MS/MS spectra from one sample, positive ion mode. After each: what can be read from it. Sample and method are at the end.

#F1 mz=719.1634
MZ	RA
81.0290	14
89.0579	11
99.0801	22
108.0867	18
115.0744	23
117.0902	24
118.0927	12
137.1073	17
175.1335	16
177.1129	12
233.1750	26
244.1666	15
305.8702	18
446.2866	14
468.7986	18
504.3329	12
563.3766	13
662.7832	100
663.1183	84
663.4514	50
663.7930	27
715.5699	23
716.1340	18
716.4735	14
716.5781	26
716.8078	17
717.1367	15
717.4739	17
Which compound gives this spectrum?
Fragments with one fitting formula: 137.1073 C8H13N2+, 99.0801 C6H11O+. Retention 559 s.

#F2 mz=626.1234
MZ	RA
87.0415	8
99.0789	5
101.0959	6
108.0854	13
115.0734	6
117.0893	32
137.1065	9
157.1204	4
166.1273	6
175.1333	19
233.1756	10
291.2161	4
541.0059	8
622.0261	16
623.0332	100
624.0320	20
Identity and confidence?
Fragments with one fitting formula: 137.1065 C8H13N2+, 101.0959 C6H13O+. Retention 562 s.

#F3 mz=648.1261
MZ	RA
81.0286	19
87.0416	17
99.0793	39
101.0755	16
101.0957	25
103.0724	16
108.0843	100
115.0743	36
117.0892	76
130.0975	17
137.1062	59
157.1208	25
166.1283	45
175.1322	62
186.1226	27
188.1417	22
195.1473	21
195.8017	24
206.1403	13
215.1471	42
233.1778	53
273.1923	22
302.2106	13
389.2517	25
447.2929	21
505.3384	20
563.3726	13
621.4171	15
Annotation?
Fragments with one fitting formula: 137.1062 C8H13N2+, 101.0957 C6H13O+. Retention 556 s.

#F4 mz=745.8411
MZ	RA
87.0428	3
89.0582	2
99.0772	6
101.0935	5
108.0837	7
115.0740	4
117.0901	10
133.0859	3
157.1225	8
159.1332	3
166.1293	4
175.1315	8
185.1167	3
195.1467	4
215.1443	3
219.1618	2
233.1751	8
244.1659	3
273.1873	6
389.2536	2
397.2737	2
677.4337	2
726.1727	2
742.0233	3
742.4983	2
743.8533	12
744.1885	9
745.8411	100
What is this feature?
Fragments with one fitting formula: 157.1225 C9H17O2+, 133.0859 C6H13O3+. Retention 568 s.

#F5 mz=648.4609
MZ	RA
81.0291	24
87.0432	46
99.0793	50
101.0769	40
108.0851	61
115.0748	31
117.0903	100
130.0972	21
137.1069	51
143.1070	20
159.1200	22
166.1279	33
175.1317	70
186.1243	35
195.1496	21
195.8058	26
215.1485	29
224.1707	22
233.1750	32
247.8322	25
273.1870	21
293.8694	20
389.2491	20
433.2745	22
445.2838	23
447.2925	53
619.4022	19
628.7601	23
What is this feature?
Fragments with one fitting formula: 143.1070 C8H15O2+, 137.1069 C8H13N2+, 130.0972 C5H12N3O+, 87.0432 C4H7O2+. Retention 555 s.

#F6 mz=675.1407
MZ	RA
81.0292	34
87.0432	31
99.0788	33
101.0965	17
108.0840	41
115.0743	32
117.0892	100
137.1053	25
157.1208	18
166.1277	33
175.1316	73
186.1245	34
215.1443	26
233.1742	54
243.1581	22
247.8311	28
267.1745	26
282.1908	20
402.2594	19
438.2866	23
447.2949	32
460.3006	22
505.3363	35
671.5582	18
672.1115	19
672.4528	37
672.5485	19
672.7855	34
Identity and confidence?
Fragments with one fitting formula: 101.0965 C6H13O+, 87.0432 C4H7O2+. Retention 566 s.

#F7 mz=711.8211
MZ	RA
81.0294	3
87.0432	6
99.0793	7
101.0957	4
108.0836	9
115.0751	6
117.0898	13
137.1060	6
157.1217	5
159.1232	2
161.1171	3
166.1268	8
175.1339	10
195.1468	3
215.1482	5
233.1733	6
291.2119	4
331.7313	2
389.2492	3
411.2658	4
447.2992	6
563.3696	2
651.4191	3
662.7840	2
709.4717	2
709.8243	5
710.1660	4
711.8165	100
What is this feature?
Fragments with one fitting formula: 161.1171 C8H17O3+, 159.1232 C6H15N4O+, 157.1217 C9H17O2+, 115.0751 C6H11O2+, 101.0957 C6H13O+, 87.0432 C4H7O2+. Retention 559 s.

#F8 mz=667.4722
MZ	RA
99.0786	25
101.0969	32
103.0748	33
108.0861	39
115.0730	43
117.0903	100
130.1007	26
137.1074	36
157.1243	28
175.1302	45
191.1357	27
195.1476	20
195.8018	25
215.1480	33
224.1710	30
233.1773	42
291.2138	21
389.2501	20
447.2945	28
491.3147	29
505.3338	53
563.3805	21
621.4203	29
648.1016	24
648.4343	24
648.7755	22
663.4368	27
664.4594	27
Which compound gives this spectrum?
Fragments with one fitting formula: 137.1074 C8H13N2+. Retention 567 s.
